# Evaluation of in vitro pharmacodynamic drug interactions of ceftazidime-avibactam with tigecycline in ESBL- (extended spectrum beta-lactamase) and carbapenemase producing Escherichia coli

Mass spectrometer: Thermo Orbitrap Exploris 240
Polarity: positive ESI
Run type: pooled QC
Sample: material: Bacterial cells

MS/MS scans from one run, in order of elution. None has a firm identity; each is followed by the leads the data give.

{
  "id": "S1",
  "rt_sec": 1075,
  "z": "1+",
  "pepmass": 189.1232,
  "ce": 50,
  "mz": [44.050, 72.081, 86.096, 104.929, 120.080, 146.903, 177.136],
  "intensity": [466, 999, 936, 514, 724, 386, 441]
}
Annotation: Likely formula C8H16N2O3 ([M+H]+, ion C8H17N2O3+). (p = 0.84).
Peaks:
  86.096: C5H12N+
  72.081: C4H10N+
  44.050: C2H6N+

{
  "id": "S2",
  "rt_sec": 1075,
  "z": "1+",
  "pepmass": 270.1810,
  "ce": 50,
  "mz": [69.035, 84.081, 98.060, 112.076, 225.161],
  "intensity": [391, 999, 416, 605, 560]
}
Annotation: Tentative composition C13H24N3O3+. (p = 0.51).
Chance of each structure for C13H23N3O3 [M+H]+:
  ethyl 4-(piperidine-4-carbonyl)piperazine-1-carboxylate, CCOC(=O)N1CCN(C(=O)C2CCNCC2)CC1: 15%
  other: 85%
Peaks:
  112.076: C6H10NO+
  98.060: C5H8NO+
  84.081: C5H10N+

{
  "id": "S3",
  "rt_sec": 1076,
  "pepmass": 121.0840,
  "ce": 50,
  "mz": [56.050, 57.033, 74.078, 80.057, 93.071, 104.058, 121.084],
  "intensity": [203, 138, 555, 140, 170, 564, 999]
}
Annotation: Ion formula C8H10N+; adduct and structure open. The selected precursor is its M+1 isotope peak. The spectrum may be mixed.
